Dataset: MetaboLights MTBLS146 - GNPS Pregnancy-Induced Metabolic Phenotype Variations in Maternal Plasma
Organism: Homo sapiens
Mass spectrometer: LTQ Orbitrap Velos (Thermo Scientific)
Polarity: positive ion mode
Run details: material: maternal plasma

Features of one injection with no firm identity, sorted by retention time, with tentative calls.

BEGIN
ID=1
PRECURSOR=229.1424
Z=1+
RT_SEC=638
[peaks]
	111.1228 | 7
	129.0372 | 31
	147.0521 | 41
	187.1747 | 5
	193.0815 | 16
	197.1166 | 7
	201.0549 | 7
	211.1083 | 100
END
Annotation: Tentative composition C12H21O4+. This scan alone may not settle the call. Some main peaks are unassigned, so the spectrum may be mixed.

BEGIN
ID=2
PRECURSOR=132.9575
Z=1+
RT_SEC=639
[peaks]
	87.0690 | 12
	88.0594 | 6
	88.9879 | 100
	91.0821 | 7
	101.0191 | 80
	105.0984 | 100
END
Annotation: Likely inorganic or metal-containing ion. This scan alone may not settle the call. (p = 0.72)

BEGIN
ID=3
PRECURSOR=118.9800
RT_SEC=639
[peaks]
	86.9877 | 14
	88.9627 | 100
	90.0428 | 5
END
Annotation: Likely inorganic or metal-containing ion. This scan alone may not settle the call. (p = 0.78)

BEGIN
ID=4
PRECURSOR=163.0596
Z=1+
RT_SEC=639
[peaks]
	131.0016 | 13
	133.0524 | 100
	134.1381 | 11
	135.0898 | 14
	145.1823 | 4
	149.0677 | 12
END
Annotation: Tentative composition C6H11O5+. This scan alone may not settle the call.

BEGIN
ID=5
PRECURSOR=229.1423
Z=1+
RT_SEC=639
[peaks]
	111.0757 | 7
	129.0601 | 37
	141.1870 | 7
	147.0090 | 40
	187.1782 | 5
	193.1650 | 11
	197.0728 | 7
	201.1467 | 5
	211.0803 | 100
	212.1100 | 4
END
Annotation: Tentative composition C12H21O4+. This scan alone may not settle the call. Some main peaks are unassigned, so the spectrum may be mixed.

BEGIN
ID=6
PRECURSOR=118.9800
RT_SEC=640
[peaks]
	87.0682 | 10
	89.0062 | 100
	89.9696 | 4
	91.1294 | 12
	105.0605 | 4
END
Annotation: Likely inorganic or metal-containing ion. This scan alone may not settle the call. (p = 0.78)

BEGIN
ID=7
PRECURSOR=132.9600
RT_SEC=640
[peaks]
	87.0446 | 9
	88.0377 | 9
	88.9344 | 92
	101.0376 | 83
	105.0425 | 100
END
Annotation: Likely inorganic or metal-containing ion. This scan alone may not settle the call. (p = 0.78)

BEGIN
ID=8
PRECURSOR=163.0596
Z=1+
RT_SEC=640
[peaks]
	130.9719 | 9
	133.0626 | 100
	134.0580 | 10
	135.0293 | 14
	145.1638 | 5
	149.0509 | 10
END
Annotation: Tentative composition C6H11O5+. This scan alone may not settle the call. Some main peaks are unassigned, so the spectrum may be mixed.

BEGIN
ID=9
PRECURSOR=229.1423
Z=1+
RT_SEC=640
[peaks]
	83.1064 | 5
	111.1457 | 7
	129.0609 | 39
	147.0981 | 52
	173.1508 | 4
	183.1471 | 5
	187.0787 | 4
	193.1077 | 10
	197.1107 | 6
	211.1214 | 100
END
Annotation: Tentative composition C12H21O4+. This scan alone may not settle the call. Some main peaks are unassigned, so the spectrum may be mixed.

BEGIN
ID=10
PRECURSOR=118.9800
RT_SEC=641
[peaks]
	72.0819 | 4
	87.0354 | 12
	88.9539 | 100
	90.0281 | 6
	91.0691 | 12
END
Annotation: Likely inorganic or metal-containing ion. This scan alone may not settle the call. (p = 0.78)

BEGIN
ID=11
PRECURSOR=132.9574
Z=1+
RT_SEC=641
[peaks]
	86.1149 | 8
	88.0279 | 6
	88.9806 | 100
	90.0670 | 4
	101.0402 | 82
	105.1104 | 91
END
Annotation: Likely inorganic or metal-containing ion. This scan alone may not settle the call. (p = 0.66)

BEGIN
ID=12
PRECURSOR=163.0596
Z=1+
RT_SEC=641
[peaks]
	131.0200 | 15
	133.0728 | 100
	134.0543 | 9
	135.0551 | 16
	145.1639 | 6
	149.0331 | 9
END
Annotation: Tentative composition C6H11O5+. This scan alone may not settle the call. Some main peaks are unassigned, so the spectrum may be mixed.

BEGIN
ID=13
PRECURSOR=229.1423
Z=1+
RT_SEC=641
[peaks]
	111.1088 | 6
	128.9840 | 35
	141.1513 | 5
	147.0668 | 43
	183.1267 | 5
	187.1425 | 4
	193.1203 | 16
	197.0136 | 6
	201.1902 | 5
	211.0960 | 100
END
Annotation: Tentative composition C12H21O4+. This scan alone may not settle the call. Some main peaks are unassigned, so the spectrum may be mixed.

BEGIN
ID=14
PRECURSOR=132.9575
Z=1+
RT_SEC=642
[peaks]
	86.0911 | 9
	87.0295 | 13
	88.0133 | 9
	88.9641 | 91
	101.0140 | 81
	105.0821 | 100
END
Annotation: Likely inorganic or metal-containing ion. This scan alone may not settle the call. (p = 0.72)

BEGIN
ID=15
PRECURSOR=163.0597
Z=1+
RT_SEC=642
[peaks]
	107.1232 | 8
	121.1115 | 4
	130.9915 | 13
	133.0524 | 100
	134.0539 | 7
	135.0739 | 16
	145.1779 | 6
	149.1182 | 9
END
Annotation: Tentative composition C6H11O5+. This scan alone may not settle the call.
